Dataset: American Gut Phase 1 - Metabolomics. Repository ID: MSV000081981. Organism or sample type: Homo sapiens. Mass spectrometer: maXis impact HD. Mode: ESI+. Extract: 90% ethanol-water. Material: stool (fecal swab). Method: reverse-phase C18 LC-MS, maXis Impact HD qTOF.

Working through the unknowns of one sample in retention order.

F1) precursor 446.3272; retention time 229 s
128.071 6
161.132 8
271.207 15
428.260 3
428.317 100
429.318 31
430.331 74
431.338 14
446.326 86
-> Composition C27H44NO4+; not identified further. This scan alone may not settle the call.

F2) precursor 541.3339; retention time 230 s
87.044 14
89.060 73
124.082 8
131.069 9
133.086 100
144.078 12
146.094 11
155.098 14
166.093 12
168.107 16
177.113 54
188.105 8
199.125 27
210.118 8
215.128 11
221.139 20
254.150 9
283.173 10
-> Low-mass fragments fit 89.060 C4H9O2+, 87.044 C4H7O2+. Possible markers: 89.060 (polyethylene glycol unit).

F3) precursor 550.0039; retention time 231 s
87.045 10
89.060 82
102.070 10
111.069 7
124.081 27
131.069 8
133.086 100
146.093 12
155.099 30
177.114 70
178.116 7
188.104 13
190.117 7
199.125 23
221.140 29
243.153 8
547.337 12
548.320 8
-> Low-mass fragments fit 89.060 C4H9O2+, 87.045 C4H7O2+. Possible markers: 89.060 (polyethylene glycol unit).

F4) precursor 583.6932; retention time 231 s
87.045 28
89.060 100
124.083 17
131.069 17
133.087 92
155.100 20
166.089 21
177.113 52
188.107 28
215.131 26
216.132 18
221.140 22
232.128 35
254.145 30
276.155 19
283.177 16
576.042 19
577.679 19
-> Low-mass fragments fit 89.060 C4H9O2+, 87.045 C4H7O2+. Possible markers: 89.060 (polyethylene glycol unit).

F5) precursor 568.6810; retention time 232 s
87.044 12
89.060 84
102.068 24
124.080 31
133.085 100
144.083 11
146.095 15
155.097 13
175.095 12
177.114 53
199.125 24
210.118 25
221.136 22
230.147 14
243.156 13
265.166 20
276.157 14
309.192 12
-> Low-mass fragments fit 89.060 C4H9O2+, 87.044 C4H7O2+. Possible markers: 89.060 (polyethylene glycol unit).

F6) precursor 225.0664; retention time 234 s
179.060 48 C12H7N2+ (CH2O2 lost)
180.056 4
207.012 3
207.055 80 C13H7N2O+ (H2O lost)
208.059 11
225.066 100 C13H9N2O2+ (precursor)
-> [M+H]+ of C13H8N2O2, probably phenazine-1-carboxylic acid, O=C(O)c1cccc2nc3ccccc3nc12. This scan alone may not settle the call.
Candidates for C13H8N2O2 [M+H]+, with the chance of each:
phenazine-1-carboxylic acid, O=C(O)c1cccc2nc3ccccc3nc12 84%
other 16%

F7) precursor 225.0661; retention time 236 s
152.050 3
179.062 44 C12H7N2+ (CH2O2 lost)
180.062 6
197.073 3
207.055 93 C13H7N2O+ (H2O lost)
208.059 7
225.066 100 C13H9N2O2+ (precursor)
-> [M+H]+ of C13H8N2O2, probably phenazine-1-carboxylic acid, O=C(O)c1cccc2nc3ccccc3nc12. Likely class: Diazanaphthalenes.
Candidates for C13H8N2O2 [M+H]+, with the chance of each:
phenazine-1-carboxylic acid, O=C(O)c1cccc2nc3ccccc3nc12 90%
other 10%

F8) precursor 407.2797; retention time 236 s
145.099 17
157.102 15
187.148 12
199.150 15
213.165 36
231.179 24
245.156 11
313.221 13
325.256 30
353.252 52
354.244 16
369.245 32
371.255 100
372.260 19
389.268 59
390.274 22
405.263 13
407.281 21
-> Composition C24H39O5+; not identified further. This scan alone may not settle the call.

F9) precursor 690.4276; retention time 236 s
89.059 17
133.085 11
197.108 5
215.128 91 C11H19O4+
216.134 18
259.152 23
303.182 14 C15H27O6+
347.205 5
381.202 4
503.221 5
598.326 5
614.181 7
642.896 5
644.906 4
655.382 7
673.396 9
674.404 8
690.427 100 C31H64NO15+ (precursor)
-> Ion C31H64NO15+, likely [M+NH4]+ of C31H60O15; structure open. This scan alone may not settle the call.
Candidates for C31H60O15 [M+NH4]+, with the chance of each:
O=C(O)CCCCCCCC(=O)OCCOCCOCCOCCOCCOCCOCCOCCOCCOCCOCCO (in silico) 16%
other 84%

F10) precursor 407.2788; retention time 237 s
157.099 12
185.131 12
199.152 14
213.165 15 C16H21+
325.254 32 C23H33O+ (CH6O4 lost)
326.254 12
343.265 14 C23H35O2+ (CH2O2 + H2O lost)
351.240 15
353.249 46 C24H33O2+ (3 H2O lost)
354.252 17
369.244 20
371.258 100 C24H35O3+ (2 H2O lost)
372.263 14
387.250 16
388.255 17
389.269 80 C24H37O4+ (H2O lost)
390.277 19 C24H38O4+•
407.282 16 C24H39O5+ (precursor)
-> [M+H]+ of C24H38O5; probably 3-alpha-7-beta-12-keto, CC(CCC(=O)O)C1CCC2C3C(O)CC4CC(O)CCC4(C)C3CC(=O)C12C or a near isomer.
Candidates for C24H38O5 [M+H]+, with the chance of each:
3-alpha-7-beta-12-keto, CC(CCC(=O)O)C1CCC2C3C(O)CC4CC(O)CCC4(C)C3CC(=O)C12C 24%
CC(CCC(=O)O)C1CCC2C3C(=O)CC4CC(O)CCC4(C)C3C(O)CC12C 9%
3alpha,12beta-Dihydroxy-11-oxo-5beta-cholan-24-oic Acid, CC(CCC(=O)O)C1CCC2C3CCC4CC(O)CCC4(C)C3C(=O)C(O)C12C 8%
CC(CCC(=O)O)C1CC(=O)C2C3CCC4CC(O)CCC4(C)C3CC(O)C12C 3%
other 56%

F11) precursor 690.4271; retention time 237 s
89.061 25
119.091 8
144.077 12
215.127 100 C11H19O4+
216.133 14
217.125 10
255.110 8
259.163 25
303.030 9
484.066 8
625.394 9
655.388 8 C31H59O14+ (H2O + NH3 lost)
656.390 12 C30H58NO14+ (CH6O lost)
673.398 14 C31H61O15+ (NH3 lost)
674.423 11
675.402 8
681.891 8
690.428 85 C31H64NO15+ (precursor)
-> Ion C31H64NO15+, likely [M+NH4]+ of C31H60O15; structure open. This scan alone may not settle the call.
Candidates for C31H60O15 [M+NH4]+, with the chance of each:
O=C(O)CCCCCCCC(=O)OCCOCCOCCOCCOCCOCCOCCOCCOCCOCCOCCO (in silico) 16%
other 84%

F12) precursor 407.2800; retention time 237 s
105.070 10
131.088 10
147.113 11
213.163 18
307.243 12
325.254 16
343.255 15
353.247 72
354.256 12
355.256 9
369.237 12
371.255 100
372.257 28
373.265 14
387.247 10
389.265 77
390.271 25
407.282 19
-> Composition C24H39O5+; not identified further. This scan alone may not settle the call.

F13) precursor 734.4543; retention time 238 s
89.065 7
133.086 17
215.129 68 C11H19O4+
216.127 14
259.158 7 C16H21NO2+•
260.157 7
303.187 16
304.186 8
359.176 7
391.227 10 C26H31O3+
408.263 6
510.078 5
646.353 5
664.396 5
698.281 6
717.432 9 C33H65O16+ (NH3 lost)
718.427 5 C32H64NO16+ (CH4 lost)
734.454 100 C33H68NO16+ (precursor)
-> Ion C33H68NO16+, likely [M+NH4]+ of C33H64O16; structure open. This scan alone may not settle the call.
Candidates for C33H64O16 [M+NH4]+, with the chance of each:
O=C(O)CCCCCCCC(=O)OCCOCCOCCOCCOCCOCCOCCOCCOCCOCCOCCOCCO (in silico) 16%
other 84%

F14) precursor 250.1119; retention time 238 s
92.985 4
134.042 12
134.101 4
135.044 5
135.060 4
143.086 6
148.899 4
159.076 4
165.023 7 C6H5N4S+ (C5H11N lost)
170.053 5
171.134 5
182.050 72 C6H8N5S+ (C5H8 lost)
191.025 4
194.055 5
207.980 6
231.117 5
232.964 4
250.112 100 C11H16N5S+ (precursor)
-> Ion formula probably C11H16N5S+.
Candidates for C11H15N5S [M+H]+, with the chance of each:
N-(3-methylbut-2-enyl)-2-methylsulfanyl-7H-purin-6-amine, CSc1nc(NCC=C(C)C)c2[nH]cnc2n1 34%
other 66%

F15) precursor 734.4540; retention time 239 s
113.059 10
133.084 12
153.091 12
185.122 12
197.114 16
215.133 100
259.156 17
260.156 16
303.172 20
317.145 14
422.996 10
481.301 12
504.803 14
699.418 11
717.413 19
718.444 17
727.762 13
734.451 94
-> Composition C33H68NO16+; not identified further. This scan alone may not settle the call.

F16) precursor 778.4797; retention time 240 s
89.058 5
133.089 6
177.111 8
215.129 49 C11H19O4+
216.131 9
241.143 5 C13H21O4+
259.155 16 C13H23O5+
263.160 5
353.220 4
391.233 4 C19H35O8+
468.498 4
513.008 4
733.196 5
761.457 5 C35H69O17+ (NH3 lost)
763.418 4
763.483 5
765.369 4
778.478 100 C35H72NO17+ (precursor)
-> Ion C35H72NO17+, likely [M+NH4]+ of C35H68O17; structure open. This scan alone may not settle the call.
Candidates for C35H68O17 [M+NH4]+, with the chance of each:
O=C(O)CCCCCCCC(=O)OCCOCCOCCOCCOCCOCCOCCOCCOCCOCCOCCOCCOCCO (in silico) 16%
other 84%

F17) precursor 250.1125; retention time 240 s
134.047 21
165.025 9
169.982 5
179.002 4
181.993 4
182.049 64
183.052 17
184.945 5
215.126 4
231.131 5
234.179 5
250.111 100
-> No annotation.

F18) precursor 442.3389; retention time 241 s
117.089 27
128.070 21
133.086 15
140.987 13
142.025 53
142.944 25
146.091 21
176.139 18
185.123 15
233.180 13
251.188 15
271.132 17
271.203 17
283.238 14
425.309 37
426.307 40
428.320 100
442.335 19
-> Ion formula probably C21H48NO8+. This scan alone may not settle the call.

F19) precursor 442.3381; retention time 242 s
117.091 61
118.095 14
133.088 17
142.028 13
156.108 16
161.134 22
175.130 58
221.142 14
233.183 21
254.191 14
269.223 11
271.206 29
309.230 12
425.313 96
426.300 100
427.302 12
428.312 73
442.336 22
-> Ion formula probably C21H48NO8+. This scan alone may not settle the call. Much of the strong signal is not assigned to this ion.

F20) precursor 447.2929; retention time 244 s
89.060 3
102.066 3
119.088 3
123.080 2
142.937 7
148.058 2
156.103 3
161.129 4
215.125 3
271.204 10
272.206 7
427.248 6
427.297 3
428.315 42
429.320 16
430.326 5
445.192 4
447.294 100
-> Ion formula probably C21H44NaO8+. Another ion of the same compound would help confirm this.

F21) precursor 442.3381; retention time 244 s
117.091 77 C6H13O2+
142.027 12 C6H6O4+•
142.936 20
156.103 13 C8H14NO2+
161.137 20
175.130 30
177.113 13 C8H17O4+
233.173 10
251.189 13
271.212 17
291.214 9
328.205 9
368.278 9
425.310 100 C21H45O8+ (NH3 lost)
426.300 59
427.304 14
428.321 20
442.336 10 C21H48NO8+ (precursor)
-> Tentatively PPG (7), CC(O)COC(C)COC(C)COC(C)COC(C)COC(C)COC(C)CO (C21H44O8, [M+NH4]+).
Candidates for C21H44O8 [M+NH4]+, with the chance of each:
PPG (7), CC(O)COC(C)COC(C)COC(C)COC(C)COC(C)COC(C)CO 52%
other 48%

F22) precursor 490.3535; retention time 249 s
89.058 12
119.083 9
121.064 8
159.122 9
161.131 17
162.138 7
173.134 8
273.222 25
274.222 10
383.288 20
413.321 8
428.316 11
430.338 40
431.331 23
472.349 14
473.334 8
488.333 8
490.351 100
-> Ion formula probably C29H48NO5+.

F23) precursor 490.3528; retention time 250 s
89.061 4
119.085 4 C9H11+
121.066 3 C8H9O+
133.086 3
161.099 4
161.132 4 C12H17+
215.184 4
271.211 3
273.220 13 C19H29O+
383.299 6
391.313 3
399.288 3 C26H39O3+ (C3H9NO2 lost)
412.318 6
413.321 3
430.334 38 C27H44NO3+ (C2H4O2 lost)
431.329 10
472.339 11
490.351 100 C29H48NO5+ (precursor)
-> Composition C29H48NO5+; not identified further. This scan alone may not settle the call.
Candidates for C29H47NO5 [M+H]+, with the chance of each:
CC(=O)OC1CC2C3CCC4C(=O)C(O)CCC4(C)C3CCC2(C)C1C(C)C1NCC(C)CC1O 11%
other 89%

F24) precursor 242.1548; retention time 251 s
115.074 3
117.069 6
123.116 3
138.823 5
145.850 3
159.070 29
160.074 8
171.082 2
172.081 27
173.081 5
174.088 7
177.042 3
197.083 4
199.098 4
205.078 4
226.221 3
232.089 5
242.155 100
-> Ion formula probably C16H20NO+.

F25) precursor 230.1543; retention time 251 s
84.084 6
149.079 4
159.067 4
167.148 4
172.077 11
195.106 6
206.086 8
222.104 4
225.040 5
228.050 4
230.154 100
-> Composition C15H20NO+; not identified further. This scan alone may not settle the call.
